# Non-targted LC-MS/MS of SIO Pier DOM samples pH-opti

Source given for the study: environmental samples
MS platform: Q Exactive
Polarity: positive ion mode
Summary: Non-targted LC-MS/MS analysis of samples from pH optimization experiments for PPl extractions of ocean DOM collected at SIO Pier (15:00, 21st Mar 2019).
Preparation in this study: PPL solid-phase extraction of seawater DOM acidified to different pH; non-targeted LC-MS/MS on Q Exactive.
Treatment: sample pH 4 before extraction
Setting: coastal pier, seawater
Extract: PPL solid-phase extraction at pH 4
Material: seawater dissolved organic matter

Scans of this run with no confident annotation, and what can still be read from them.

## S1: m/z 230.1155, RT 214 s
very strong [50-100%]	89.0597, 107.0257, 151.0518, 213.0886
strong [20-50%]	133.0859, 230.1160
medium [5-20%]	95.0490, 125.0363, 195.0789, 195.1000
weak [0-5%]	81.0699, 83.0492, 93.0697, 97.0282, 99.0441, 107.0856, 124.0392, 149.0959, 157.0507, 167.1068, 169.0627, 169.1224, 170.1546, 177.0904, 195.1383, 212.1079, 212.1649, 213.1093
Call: Likely 2-[2-[2-(2-chloroethoxy)ethoxy]ethoxy]ethanol, OCCOCCOCCOCCCl (C8H17ClO4, [M+NH4]+). Likely class: Organooxygen compounds. Estimated probability 0.71.
Structure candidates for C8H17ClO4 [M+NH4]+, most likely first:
2-[2-[2-(2-chloroethoxy)ethoxy]ethoxy]ethanol, OCCOCCOCCOCCCl 71%
something else 29%
Peaks:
83.0492 C5H7O+
89.0597 C4H9O2+ (*CCOCCO)
93.0697 C7H9+
95.0490 C6H7O+
107.0257 C4H8ClO+ (*CCOCCCl)
125.0363 C4H10ClO2+ (*OCCOCCCl)
133.0859 C6H13O3+ (*CCOCCOCCO)
151.0518 C6H12ClO2+ (*CCOCCOCCCl)
195.0789 C8H16ClO3+ (H2O + NH3 lost)
213.0886 C8H18ClO4+ (NH3 lost)
230.1160 C8H21ClNO4+ (precursor)

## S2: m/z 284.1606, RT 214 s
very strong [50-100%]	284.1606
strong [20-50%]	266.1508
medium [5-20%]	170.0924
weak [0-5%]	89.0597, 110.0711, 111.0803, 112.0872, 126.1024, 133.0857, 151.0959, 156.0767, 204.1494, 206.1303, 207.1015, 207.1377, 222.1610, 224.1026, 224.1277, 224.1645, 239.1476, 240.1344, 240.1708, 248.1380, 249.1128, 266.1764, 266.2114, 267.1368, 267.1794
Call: Ion formula probably C13H22N3O4+.

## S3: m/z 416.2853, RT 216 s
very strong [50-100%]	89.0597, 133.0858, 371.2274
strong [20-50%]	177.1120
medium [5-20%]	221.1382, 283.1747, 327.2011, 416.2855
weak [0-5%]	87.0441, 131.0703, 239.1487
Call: Ion C18H42NO9+, likely [M+NH4]+ of C18H38O9; structure open. Likely class: Organooxygen compounds. Estimated probability 0.84.
Structure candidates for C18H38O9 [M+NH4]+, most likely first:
3,6,9,12,15,18,21,24-octaoxahexacosan-1-ol, CCOCCOCCOCCOCCOCCOCCOCCOCCO 41%
something else 59%
Peaks:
89.0597 C4H9O2+
133.0858 C6H13O3+
177.1120 C8H17O4+
221.1382 C10H21O5+
283.1747 C12H27O7+
327.2011 C14H31O8+ (C4H11NO lost)
371.2274 C16H35O9+ (C2H7N lost)
416.2855 C18H42NO9+ (precursor)

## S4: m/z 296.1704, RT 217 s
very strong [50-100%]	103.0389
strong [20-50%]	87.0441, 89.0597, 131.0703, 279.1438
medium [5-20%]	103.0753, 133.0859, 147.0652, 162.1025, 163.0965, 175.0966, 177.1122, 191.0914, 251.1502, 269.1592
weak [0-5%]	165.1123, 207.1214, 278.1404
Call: [M+NH4]+ of C12H22O7; best candidate, uncertain: 1,4,7,10,13,16-hexaoxacyclooctadecan-2-one, O=C1COCCOCCOCCOCCOCCO1. Estimated probability 0.66.
Structure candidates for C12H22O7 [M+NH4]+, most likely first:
1,4,7,10,13,16-hexaoxacyclooctadecan-2-one, O=C1COCCOCCOCCOCCOCCO1 66%
something else 34%
Peaks:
87.0441 C4H7O2+
89.0597 C4H9O2+
103.0389 C4H7O3+
103.0753 C5H11O2+
131.0703 C6H11O3+
133.0859 C6H13O3+
147.0652 C6H11O4+
163.0965 C7H15O4+
165.1123 C7H17O4+
175.0966 C8H15O4+
177.1122 C8H17O4+
191.0914 C8H15O5+
269.1592 C11H25O7+ (HCN lost)
279.1438 C12H23O7+ (NH3 lost)

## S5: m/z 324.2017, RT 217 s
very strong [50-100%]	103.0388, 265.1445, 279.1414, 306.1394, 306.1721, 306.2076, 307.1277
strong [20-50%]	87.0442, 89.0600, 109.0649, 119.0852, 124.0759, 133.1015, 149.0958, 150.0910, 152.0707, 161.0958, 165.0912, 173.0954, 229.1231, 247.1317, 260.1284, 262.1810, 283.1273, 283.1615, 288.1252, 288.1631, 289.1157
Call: Fragments with one fitting formula: 124.0759 C7H10NO+, 119.0852 C9H11+, 109.0649 C7H9O+, 103.0388 C4H7O3+, 89.0600 C4H9O2+, 87.0442 C4H7O2+.

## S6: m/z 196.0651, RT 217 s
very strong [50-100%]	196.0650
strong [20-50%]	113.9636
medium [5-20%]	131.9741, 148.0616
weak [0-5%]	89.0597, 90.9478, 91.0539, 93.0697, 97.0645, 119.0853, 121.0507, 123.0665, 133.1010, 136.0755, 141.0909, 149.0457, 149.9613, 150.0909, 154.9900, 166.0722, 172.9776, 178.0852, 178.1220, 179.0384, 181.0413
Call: Ion C7H10N5S+, likely [M+H]+ of C7H9N5S; structure open.

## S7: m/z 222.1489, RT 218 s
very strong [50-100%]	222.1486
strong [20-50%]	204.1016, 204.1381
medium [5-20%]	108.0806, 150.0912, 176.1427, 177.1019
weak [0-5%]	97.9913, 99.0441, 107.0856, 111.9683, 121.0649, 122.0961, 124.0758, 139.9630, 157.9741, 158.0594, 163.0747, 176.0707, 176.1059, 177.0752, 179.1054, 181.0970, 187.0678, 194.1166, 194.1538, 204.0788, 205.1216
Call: The ion is C13H20NO2+. A better scan would help confirm this. Estimated probability 0.93.
Peaks:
99.0441 C5H7O2+
107.0856 C8H11+
108.0806 C7H10N+
122.0961 C8H12N+
124.0758 C7H10NO+ (C6H10O lost)
150.0912 C9H12NO+ (C4H8O lost)
176.1427 C12H18N+ (CH2O2 lost)
194.1166 C11H16NO2+ (C2H4 lost)
194.1538 C12H20NO+ (CO lost)
204.1381 C13H18NO+ (H2O lost)
205.1216 C13H17O2+ (NH3 lost)
222.1486 C13H20NO2+ (precursor)

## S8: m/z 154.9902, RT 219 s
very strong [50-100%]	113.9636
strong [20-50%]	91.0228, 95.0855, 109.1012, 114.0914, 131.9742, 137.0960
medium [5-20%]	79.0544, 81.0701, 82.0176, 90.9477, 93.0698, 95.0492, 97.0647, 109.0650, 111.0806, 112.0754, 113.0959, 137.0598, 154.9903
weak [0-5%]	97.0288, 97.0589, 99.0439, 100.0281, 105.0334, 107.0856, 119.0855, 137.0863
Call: Likely iron adduct ion: FeC4H7N2O+. Estimated probability 0.92.

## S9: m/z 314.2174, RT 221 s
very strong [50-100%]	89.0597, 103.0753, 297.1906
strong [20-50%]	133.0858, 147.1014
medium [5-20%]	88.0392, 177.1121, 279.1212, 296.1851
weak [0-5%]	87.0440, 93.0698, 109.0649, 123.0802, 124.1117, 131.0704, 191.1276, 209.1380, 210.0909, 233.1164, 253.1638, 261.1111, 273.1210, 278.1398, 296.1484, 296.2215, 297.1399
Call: Likely hexaethylene glycol monomethyl ether, COCCOCCOCCOCCOCCOCCO (C13H28O7, [M+NH4]+). Likely class: Organooxygen compounds. Estimated probability 0.79.
Structure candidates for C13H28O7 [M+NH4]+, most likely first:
hexaethylene glycol monomethyl ether, COCCOCCOCCOCCOCCOCCO 79%
something else 21%
Peaks:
89.0597 C4H9O2+
103.0753 C5H11O2+ (*CCOCCOC)
133.0858 C6H13O3+
147.1014 C7H15O3+ (*CCOCCOCCOC)
297.1906 C13H29O7+ (NH3 lost)

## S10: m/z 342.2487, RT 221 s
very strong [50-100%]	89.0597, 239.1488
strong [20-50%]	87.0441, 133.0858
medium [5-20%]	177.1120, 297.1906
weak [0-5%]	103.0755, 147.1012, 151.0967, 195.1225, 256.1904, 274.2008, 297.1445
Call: Ion C15H36NO7+, likely [M+NH4]+ of C15H32O7; structure open. Estimated probability 0.80.
Peaks:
87.0441 C4H7O2+
89.0597 C4H9O2+
103.0755 C5H11O2+
133.0858 C6H13O3+
177.1120 C8H17O4+
239.1488 C10H23O6+
297.1906 C13H29O7+ (C2H7N lost)

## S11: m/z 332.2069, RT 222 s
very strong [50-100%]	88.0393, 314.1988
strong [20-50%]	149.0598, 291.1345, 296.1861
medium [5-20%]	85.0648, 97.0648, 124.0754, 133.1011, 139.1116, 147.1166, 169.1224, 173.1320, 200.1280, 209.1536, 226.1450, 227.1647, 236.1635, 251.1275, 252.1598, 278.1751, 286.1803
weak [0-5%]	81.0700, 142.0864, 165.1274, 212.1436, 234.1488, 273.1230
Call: Ion C16H30NO6+, likely [M+H]+ of C16H29NO6; structure open. Estimated probability 0.95.
Peaks:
81.0700 C6H9+
85.0648 C5H9O+
88.0393 C3H6NO2+
97.0648 C6H9O+
124.0754 C7H10NO+
133.1011 C10H13+
139.1116 C9H15O+
142.0864 C7H12NO2+
147.1166 C11H15+
149.0598 C9H9O2+
165.1274 C11H17O+
169.1224 C10H17O2+
173.1320 C13H17+
200.1280 C10H18NO3+
209.1536 C13H21O2+
212.1436 C15H18N+
227.1647 C13H23O3+
234.1488 C14H20NO2+ (C2H10O4 lost)
236.1635 C14H22NO2+ (C2H8O4 lost)
251.1275 C14H19O4+ (C2H11NO2 lost)
252.1598 C14H22NO3+ (C2H8O3 lost)
278.1751 C16H24NO3+ (3 H2O lost)
296.1861 C16H26NO4+ (2 H2O lost)

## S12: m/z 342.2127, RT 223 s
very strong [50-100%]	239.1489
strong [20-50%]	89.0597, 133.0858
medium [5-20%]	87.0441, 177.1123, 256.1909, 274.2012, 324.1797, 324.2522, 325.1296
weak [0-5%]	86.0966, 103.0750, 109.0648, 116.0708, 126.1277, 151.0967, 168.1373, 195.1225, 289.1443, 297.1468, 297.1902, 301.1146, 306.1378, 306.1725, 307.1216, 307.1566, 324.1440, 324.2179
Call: Ranked ion formulas (unconfirmed): C14H32NO8+ (72% of fragment height). Fragments with one fitting formula: 133.0858 C6H13O3+, 89.0597 C4H9O2+, 87.0441 C4H7O2+.

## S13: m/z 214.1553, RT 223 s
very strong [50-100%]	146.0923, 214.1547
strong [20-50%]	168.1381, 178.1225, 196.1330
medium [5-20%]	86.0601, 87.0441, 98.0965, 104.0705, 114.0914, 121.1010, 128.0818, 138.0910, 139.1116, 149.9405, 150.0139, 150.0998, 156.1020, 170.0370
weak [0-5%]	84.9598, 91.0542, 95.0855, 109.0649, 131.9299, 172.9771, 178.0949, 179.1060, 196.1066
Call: Ion formula probably C10H20N3O2+. The call may need more than this one scan. Estimated probability 0.66.
Structure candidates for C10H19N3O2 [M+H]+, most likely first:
CC(C)=CCNC(N)=NCCCC(=O)O 13%
N-(3-carboxypropyl)-N-(3-methyl-2-butenyl) guanidine, CC(C)=CCN(CCCC(=O)O)C(=N)N 6%
CC(C)=CCOC(=O)CCCN=C(N)N (in silico) 4%
something else 77%
Peaks:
86.0601 C4H8NO+
87.0441 C4H7O2+
91.0542 C7H7+
95.0855 C7H11+
98.0965 C6H12N+
104.0705 C4H10NO2+
114.0914 C6H12NO+
121.1010 C9H13+ (CH7N3O2 lost)
128.0818 C5H10N3O+ (C5H10O lost)
138.0910 C8H12NO+ (C2H8N2O lost)
139.1116 C9H15O+ (CH5N3O lost)
146.0923 C5H12N3O2+ (C5H8 lost)
156.1020 C8H14NO2+ (C2H6N2 lost)
214.1547 C10H20N3O2+ (precursor)

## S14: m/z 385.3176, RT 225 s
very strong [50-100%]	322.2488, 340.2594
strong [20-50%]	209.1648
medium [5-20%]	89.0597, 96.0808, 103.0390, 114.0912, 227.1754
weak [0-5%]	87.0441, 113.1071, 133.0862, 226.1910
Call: Ranked ion formulas (unconfirmed): C20H41N4O3+ (96% of fragment height). The first would be C20H40N4O3 as [M+H]+. If C20H41N4O3+: peaks explained: 340.2594 C18H34N3O3+, 322.2488 C18H32N3O2+, 227.1754 C12H23N2O2+, 209.1648 C12H21N2O+, 114.0912 C6H12NO+, 103.0390 C4H7O3+, 96.0808 C6H10N+. Losses from the precursor: C2H7N to 340.2594.

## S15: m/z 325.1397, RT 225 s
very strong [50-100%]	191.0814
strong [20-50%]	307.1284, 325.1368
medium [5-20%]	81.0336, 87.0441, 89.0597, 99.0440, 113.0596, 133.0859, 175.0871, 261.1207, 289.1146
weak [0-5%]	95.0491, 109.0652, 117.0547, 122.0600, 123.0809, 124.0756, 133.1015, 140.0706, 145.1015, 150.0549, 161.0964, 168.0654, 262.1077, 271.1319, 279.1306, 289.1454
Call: Likely Quinoxalinedione + 2Methyl +, Cc1cc2[nH]c(=O)c(=O)n(CC(O)C(O)C(O)CO)c2cc1C (C15H20N2O6, [M+H]+). Likely class: Diazanaphthalenes. Estimated probability 0.79.
Structure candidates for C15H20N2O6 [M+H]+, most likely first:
Quinoxalinedione + 2Methyl +, Cc1cc2[nH]c(=O)c(=O)n(CC(O)C(O)C(O)CO)c2cc1C 79%
something else 21%
Peaks:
81.0336 C5H5O+
87.0441 C4H7O2+
89.0597 C4H9O2+
99.0440 C5H7O2+
113.0596 C6H9O2+
133.0859 C6H13O3+
140.0706 C7H10NO2+
168.0654 C8H10NO3+
175.0871 C10H11N2O+
191.0814 C10H11N2O2+ (*n1c(=O)c(=O)[nH]c2cc(C)c(C)cc21)
307.1284 C15H19N2O5+ (H2O lost)
325.1368 C15H21N2O6+ (precursor)

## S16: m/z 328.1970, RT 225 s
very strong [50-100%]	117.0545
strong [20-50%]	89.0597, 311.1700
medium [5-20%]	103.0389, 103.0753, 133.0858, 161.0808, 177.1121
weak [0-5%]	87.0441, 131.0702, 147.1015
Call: Likely COC(=O)COCCOCCOCCOCCOCCO (C13H26O8, [M+NH4]+). Likely class: Carboxylic acids and derivatives. Estimated probability 0.73.
Structure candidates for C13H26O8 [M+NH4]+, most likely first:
COC(=O)COCCOCCOCCOCCOCCO 73%
something else 27%
Peaks:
89.0597 C4H9O2+ (*CCOCCO)
103.0389 C4H7O3+
103.0753 C5H11O2+
117.0545 C5H9O3+
133.0858 C6H13O3+ (*CCOCCOCCO)
161.0808 C7H13O4+
177.1121 C8H17O4+ (*CCOCCOCCOCCO)
311.1700 C13H27O8+ (NH3 lost)

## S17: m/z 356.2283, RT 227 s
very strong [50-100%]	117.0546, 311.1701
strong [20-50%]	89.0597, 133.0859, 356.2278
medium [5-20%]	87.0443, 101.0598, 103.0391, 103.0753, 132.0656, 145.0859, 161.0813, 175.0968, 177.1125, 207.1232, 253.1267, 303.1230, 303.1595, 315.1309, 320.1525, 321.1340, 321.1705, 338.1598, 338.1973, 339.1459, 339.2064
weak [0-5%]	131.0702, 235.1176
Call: Ion C15H34NO8+, likely [M+NH4]+ of C15H30O8; structure open. Estimated probability 0.80.
Structure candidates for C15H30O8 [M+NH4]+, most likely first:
COCCOCCOCCOCCOCCOCCC(=O)OC 29%
something else 71%
Peaks:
87.0443 C4H7O2+
89.0597 C4H9O2+
101.0598 C5H9O2+
103.0391 C4H7O3+
103.0753 C5H11O2+
117.0546 C5H9O3+
131.0702 C6H11O3+
133.0859 C6H13O3+
145.0859 C7H13O3+
161.0813 C7H13O4+
175.0968 C8H15O4+
177.1125 C8H17O4+
207.1232 C9H19O5+
311.1701 C13H27O8+ (C2H7N lost)
356.2278 C15H34NO8+ (precursor)

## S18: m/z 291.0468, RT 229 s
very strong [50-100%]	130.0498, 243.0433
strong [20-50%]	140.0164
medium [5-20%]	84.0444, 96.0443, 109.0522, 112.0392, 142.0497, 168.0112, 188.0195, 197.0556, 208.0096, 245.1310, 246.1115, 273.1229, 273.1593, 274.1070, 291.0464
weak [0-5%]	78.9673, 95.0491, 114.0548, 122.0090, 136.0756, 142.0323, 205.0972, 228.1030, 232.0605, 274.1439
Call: Ion C10H15N2O4S2+, likely [M+H]+ of C10H14N2O4S2; structure open. Likely class: Carboxylic acids and derivatives. Estimated probability 0.71.
Peaks:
84.0444 C4H6NO+
96.0443 C5H6NO+
112.0392 C5H6NO2+
130.0498 C5H8NO3+
140.0164 C6H6NOS+
142.0323 C6H8NOS+
142.0497 C6H8NO3+
168.0112 C7H6NO2S+
188.0195 C7H10NOS2+
197.0556 C8H9N2O4+ (C2H6S2 lost)
208.0096 C6H10NO3S2+ (C4H5NO lost)
243.0433 C9H11N2O4S+ (CH4S lost)
291.0464 C10H15N2O4S2+ (precursor)

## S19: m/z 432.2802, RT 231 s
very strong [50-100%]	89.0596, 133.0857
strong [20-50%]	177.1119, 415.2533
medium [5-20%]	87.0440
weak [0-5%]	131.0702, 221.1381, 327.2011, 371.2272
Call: Likely Nonaethylene glycol, OCCOCCOCCOCCOCCOCCOCCOCCOCCO (C18H38O10, [M+NH4]+). Likely class: Organooxygen compounds. Estimated probability 0.88.
Structure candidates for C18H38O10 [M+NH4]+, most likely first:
Nonaethylene glycol, OCCOCCOCCOCCOCCOCCOCCOCCOCCO 88%
something else 12%
Peaks:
87.0440 C4H7O2+
89.0596 C4H9O2+ (*CCOCCO)
133.0857 C6H13O3+ (*CCOCCOCCO)
177.1119 C8H17O4+ (*CCOCCOCCOCCO)
221.1381 C10H21O5+ (*CCOCCOCCOCCOCCO)
415.2533 C18H39O10+ (NH3 lost)
